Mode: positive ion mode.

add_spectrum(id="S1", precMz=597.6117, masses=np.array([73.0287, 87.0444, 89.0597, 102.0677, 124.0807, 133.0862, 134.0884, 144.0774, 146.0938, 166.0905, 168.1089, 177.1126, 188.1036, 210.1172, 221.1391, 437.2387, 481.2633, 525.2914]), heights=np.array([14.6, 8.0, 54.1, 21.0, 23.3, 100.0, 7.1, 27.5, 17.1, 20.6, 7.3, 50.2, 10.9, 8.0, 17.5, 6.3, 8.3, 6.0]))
By mass alone: 89.0597 C4H9O2+, 87.0444 C4H7O2+, 73.0287 C3H5O2+. Often a marker: 89.0597 (polyethylene glycol unit); isomers are possible. No confident formula. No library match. Retention time: 4.8 min.

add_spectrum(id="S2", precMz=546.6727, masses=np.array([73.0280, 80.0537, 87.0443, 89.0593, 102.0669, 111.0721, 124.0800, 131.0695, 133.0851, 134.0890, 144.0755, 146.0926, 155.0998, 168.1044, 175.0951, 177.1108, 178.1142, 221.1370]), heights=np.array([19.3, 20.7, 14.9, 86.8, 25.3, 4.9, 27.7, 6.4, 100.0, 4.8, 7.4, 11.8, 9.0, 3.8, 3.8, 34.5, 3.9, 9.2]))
By mass alone: 146.0926 C5H12N3O2+, 89.0593 C4H9O2+, 87.0443 C4H7O2+, 73.0280 C3H5O2+. Often a marker: 89.0593 (polyethylene glycol unit); isomers are possible. No confident formula. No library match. Retention time: 4.5 min.

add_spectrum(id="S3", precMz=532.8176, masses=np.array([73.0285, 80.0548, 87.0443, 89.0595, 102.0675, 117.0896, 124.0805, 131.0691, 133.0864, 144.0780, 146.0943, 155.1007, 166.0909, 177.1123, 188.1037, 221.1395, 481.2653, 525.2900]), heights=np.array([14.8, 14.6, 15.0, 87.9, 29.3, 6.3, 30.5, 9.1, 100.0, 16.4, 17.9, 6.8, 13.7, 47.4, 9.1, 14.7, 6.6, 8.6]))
By mass alone: 133.0864 C6H13O3+, 89.0595 C4H9O2+, 87.0443 C4H7O2+, 73.0285 C3H5O2+. Often a marker: 133.0864 (polyethylene glycol unit), 89.0595 (polyethylene glycol unit); isomers are possible. No confident formula. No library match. Retention time: 4.7 min.

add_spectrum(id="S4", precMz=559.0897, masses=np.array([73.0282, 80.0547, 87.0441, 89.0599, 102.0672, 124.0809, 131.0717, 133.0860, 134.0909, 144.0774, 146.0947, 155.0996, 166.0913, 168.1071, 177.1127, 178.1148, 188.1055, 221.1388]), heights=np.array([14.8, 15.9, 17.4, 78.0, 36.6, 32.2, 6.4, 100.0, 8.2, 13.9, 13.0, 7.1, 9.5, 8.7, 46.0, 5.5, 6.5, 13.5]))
By mass alone: 89.0599 C4H9O2+, 87.0441 C4H7O2+, 73.0282 C3H5O2+. Often a marker: 89.0599 (polyethylene glycol unit); isomers are possible. No confident formula. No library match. Retention time: 4.8 min.

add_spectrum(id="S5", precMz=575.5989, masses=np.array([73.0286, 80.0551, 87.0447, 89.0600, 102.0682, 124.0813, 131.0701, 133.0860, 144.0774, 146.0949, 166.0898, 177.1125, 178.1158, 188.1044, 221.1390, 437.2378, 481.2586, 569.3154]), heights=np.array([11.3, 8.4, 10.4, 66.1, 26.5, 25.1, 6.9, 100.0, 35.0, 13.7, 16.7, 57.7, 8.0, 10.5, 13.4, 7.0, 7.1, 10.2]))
By mass alone: 89.0600 C4H9O2+, 87.0447 C4H7O2+, 73.0286 C3H5O2+. Often a marker: 89.0600 (polyethylene glycol unit); isomers are possible. No confident formula. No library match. Retention time: 4.8 min.

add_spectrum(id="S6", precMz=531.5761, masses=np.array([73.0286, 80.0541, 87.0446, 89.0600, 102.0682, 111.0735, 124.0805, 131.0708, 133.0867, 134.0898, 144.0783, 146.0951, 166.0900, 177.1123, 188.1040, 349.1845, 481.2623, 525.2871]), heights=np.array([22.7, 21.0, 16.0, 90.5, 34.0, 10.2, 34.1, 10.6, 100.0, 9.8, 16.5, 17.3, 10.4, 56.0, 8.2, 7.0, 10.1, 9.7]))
By mass alone: 133.0867 C6H13O3+, 131.0708 C6H11O3+, 89.0600 C4H9O2+, 87.0446 C4H7O2+, 73.0286 C3H5O2+. Often a marker: 133.0867 (polyethylene glycol unit), 89.0600 (polyethylene glycol unit); isomers are possible. No confident formula. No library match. Retention time: 4.7 min.

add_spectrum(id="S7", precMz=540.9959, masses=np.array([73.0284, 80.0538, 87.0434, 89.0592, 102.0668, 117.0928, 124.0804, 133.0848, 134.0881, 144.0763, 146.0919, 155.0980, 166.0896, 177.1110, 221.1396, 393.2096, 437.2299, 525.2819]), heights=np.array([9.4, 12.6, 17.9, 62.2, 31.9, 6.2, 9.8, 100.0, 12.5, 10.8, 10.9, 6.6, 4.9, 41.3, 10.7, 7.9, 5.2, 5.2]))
By mass alone: 146.0919 C5H12N3O2+, 144.0763 C5H10N3O2+, 89.0592 C4H9O2+, 87.0434 C4H7O2+, 73.0284 C3H5O2+. Often a marker: 89.0592 (polyethylene glycol unit); isomers are possible. No confident formula. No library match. Retention time: 4.5 min.

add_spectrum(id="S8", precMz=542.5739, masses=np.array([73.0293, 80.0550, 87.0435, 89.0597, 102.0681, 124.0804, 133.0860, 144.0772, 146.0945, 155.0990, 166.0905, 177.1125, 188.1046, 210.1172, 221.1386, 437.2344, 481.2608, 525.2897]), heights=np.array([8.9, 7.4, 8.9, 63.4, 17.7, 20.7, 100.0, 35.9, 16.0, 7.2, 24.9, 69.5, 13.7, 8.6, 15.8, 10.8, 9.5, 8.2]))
By mass alone: 89.0597 C4H9O2+, 87.0435 C4H7O2+, 73.0293 C3H5O2+. Often a marker: 89.0597 (polyethylene glycol unit); isomers are possible. No confident formula. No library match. Retention time: 4.7 min.

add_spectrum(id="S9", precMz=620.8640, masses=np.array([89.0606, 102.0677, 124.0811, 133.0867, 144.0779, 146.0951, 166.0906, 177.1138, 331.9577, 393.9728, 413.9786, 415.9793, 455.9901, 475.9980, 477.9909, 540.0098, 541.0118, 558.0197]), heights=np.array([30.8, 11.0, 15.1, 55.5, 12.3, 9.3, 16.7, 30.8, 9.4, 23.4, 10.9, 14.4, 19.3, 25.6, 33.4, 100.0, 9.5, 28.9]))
By mass alone: 133.0867 C6H13O3+, 89.0606 C4H9O2+. Often a marker: 133.0867 (polyethylene glycol unit), 89.0606 (polyethylene glycol unit); isomers are possible. No confident formula. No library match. Retention time: 4.8 min.

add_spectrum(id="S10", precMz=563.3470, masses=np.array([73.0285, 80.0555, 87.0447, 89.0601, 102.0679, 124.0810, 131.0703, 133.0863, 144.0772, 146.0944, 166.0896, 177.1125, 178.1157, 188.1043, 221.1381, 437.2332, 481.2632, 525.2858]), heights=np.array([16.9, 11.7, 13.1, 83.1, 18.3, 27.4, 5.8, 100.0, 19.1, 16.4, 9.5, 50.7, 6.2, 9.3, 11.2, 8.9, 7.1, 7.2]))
By mass alone: 89.0601 C4H9O2+, 87.0447 C4H7O2+, 73.0285 C3H5O2+. Often a marker: 89.0601 (polyethylene glycol unit); isomers are possible. No confident formula. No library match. Retention time: 4.8 min.

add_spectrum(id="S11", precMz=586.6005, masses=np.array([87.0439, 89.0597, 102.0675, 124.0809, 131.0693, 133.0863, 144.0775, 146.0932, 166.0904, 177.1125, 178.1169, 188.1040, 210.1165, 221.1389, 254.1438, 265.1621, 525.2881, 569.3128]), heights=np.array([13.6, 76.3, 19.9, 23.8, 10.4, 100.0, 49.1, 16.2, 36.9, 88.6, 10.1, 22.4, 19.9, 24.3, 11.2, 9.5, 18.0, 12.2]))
By mass alone: 89.0597 C4H9O2+, 87.0439 C4H7O2+. Often a marker: 89.0597 (polyethylene glycol unit); isomers are possible. No confident formula. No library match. Retention time: 4.8 min.

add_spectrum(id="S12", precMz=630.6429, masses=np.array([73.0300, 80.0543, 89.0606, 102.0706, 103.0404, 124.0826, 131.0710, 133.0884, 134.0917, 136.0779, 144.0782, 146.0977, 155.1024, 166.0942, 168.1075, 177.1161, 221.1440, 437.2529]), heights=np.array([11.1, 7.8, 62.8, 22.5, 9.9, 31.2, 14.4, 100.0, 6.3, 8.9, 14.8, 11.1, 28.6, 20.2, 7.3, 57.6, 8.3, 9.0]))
By mass alone: 146.0977 C10H12N+, 131.0710 C6H11O3+, 89.0606 C4H9O2+. Often a marker: 89.0606 (polyethylene glycol unit); isomers are possible. No confident formula. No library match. Retention time: 4.9 min.

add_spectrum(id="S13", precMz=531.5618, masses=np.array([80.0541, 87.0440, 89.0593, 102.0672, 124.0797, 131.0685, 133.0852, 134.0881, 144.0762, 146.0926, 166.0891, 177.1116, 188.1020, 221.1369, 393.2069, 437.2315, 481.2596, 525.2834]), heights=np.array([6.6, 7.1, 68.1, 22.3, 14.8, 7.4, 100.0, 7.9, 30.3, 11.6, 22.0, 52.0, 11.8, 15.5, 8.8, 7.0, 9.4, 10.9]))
By mass alone: 146.0926 C5H12N3O2+, 144.0762 C5H10N3O2+, 89.0593 C4H9O2+, 87.0440 C4H7O2+. Often a marker: 89.0593 (polyethylene glycol unit); isomers are possible. No confident formula. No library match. Retention time: 4.7 min.

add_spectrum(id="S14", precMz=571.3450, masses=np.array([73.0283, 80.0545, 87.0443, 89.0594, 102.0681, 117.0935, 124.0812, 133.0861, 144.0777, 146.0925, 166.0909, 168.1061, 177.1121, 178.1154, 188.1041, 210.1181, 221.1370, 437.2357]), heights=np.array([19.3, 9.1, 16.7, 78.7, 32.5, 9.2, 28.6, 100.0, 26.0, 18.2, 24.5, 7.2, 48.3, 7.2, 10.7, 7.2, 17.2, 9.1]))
By mass alone: 146.0925 C5H12N3O2+, 89.0594 C4H9O2+, 87.0443 C4H7O2+, 73.0283 C3H5O2+. Often a marker: 89.0594 (polyethylene glycol unit); isomers are possible. No confident formula. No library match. Retention time: 4.8 min.

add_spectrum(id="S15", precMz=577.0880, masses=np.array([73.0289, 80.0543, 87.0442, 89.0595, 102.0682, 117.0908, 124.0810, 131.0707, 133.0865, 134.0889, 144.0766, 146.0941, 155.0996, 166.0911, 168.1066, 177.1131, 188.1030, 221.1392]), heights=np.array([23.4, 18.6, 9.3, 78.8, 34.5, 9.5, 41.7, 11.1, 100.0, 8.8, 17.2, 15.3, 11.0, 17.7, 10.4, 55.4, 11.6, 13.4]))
By mass alone: 144.0766 C5H10N3O2+, 133.0865 C6H13O3+, 89.0595 C4H9O2+, 87.0442 C4H7O2+, 73.0289 C3H5O2+. Often a marker: 133.0865 (polyethylene glycol unit), 89.0595 (polyethylene glycol unit); isomers are possible. No confident formula. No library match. Retention time: 4.8 min.

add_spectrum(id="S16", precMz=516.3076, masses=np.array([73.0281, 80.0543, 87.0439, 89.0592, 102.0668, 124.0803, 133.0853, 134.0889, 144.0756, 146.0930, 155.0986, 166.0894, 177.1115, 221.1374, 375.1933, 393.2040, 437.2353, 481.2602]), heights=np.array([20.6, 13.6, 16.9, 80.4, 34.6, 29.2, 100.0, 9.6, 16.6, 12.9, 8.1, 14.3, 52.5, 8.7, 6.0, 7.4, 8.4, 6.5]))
By mass alone: 89.0592 C4H9O2+, 87.0439 C4H7O2+, 73.0281 C3H5O2+. Often a marker: 89.0592 (polyethylene glycol unit); isomers are possible. No confident formula. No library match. Retention time: 4.7 min.

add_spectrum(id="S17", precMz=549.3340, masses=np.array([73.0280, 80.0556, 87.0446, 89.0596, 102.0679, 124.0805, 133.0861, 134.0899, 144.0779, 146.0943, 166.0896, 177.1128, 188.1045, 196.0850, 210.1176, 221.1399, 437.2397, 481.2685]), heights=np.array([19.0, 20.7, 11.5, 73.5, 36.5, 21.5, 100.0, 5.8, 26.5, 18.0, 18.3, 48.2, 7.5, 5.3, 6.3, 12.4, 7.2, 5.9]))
By mass alone: 89.0596 C4H9O2+, 87.0446 C4H7O2+, 73.0280 C3H5O2+. Often a marker: 89.0596 (polyethylene glycol unit); isomers are possible. No confident formula. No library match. Retention time: 4.8 min.

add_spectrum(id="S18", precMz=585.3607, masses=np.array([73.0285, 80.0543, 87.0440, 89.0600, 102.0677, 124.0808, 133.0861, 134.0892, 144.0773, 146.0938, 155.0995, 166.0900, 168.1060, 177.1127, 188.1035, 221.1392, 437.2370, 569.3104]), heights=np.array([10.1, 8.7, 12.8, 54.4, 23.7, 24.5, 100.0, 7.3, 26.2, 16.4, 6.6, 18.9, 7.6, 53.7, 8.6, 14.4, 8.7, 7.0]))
By mass alone: 89.0600 C4H9O2+, 87.0440 C4H7O2+, 73.0285 C3H5O2+. Often a marker: 89.0600 (polyethylene glycol unit); isomers are possible. No confident formula. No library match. Retention time: 4.8 min.

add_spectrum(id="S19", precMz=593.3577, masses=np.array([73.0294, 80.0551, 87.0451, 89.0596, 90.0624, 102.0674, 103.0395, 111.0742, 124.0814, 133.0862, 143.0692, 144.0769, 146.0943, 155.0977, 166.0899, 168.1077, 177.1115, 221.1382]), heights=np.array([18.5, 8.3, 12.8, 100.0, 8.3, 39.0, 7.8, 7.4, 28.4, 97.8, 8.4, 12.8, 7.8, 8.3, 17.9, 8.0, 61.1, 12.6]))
By mass alone: 144.0769 C5H10N3O2+, 103.0395 C4H7O3+, 89.0596 C4H9O2+, 87.0451 C4H7O2+, 73.0294 C3H5O2+. Often a marker: 89.0596 (polyethylene glycol unit); isomers are possible. No confident formula. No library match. Retention time: 4.8 min.

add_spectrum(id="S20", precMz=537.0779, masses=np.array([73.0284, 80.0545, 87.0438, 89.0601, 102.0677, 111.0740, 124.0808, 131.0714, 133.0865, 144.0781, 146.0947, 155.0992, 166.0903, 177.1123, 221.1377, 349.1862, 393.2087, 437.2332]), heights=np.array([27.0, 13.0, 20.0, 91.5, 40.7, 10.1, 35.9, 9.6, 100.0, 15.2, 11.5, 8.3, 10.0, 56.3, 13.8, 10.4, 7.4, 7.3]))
By mass alone: 133.0865 C6H13O3+, 131.0714 C6H11O3+, 89.0601 C4H9O2+, 87.0438 C4H7O2+, 73.0284 C3H5O2+. Often a marker: 133.0865 (polyethylene glycol unit), 89.0601 (polyethylene glycol unit); isomers are possible. No confident formula. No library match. Retention time: 4.7 min.

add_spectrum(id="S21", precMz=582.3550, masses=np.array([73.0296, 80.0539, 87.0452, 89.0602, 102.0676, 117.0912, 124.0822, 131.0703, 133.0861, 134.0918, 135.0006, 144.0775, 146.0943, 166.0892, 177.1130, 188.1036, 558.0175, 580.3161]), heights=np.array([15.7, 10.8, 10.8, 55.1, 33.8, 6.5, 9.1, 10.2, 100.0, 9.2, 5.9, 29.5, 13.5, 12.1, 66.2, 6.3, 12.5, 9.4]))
By mass alone: 89.0602 C4H9O2+, 87.0452 C4H7O2+. Often a marker: 89.0602 (polyethylene glycol unit); isomers are possible. No confident formula. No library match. Retention time: 4.8 min.

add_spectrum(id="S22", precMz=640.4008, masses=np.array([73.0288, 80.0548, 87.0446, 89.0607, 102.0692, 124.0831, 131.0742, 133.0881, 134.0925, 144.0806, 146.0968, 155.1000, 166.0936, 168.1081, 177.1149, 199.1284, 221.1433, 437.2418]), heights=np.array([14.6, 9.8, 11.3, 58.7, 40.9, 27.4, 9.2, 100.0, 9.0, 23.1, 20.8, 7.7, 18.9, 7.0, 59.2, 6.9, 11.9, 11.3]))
By mass alone: 146.0968 C10H12N+, 144.0806 C10H10N+, 89.0607 C4H9O2+, 87.0446 C4H7O2+, 73.0288 C3H5O2+. Often a marker: 89.0607 (polyethylene glycol unit); isomers are possible. No confident formula. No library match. Retention time: 4.9 min.

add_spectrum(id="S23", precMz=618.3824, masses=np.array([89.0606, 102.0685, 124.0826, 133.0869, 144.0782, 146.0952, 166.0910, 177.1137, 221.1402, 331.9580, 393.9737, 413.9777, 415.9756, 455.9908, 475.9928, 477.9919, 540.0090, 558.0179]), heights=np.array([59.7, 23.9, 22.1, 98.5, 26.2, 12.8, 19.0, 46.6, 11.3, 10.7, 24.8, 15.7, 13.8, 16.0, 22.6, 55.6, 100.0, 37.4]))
By mass alone: 133.0869 C6H13O3+, 89.0606 C4H9O2+. Often a marker: 133.0869 (polyethylene glycol unit), 89.0606 (polyethylene glycol unit); isomers are possible. No confident formula. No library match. Retention time: 4.8 min.

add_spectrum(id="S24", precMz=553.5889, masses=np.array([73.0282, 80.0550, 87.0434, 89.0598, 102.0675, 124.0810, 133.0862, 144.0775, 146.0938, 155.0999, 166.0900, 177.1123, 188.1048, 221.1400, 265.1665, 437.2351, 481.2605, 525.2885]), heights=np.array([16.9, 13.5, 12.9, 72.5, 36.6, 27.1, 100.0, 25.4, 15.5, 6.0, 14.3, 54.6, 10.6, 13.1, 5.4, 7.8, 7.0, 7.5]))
By mass alone: 89.0598 C4H9O2+, 87.0434 C4H7O2+, 73.0282 C3H5O2+. Often a marker: 89.0598 (polyethylene glycol unit); isomers are possible. No confident formula. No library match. Retention time: 4.8 min.

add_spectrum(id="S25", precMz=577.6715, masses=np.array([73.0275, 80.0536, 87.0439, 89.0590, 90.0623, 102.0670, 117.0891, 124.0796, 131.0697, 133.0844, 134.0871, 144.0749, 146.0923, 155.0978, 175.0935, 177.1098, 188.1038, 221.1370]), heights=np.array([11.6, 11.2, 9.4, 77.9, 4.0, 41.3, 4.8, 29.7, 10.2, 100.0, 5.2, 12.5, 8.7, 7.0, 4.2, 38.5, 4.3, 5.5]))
By mass alone: 146.0923 C5H12N3O2+, 87.0439 C4H7O2+. No confident formula. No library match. Retention time: 4.6 min.

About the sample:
Source: Homo sapiens
Acquired on: maXis
Study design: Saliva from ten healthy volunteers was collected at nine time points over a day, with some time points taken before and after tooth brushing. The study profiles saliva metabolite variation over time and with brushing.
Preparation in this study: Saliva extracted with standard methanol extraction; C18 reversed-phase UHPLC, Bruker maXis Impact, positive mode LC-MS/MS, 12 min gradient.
Treatment: before tooth brushing
Extract: methanol
Time: time point 8
Material: saliva
Method: Vials
Dataset: SEED - Saliva Metabolomics
Repository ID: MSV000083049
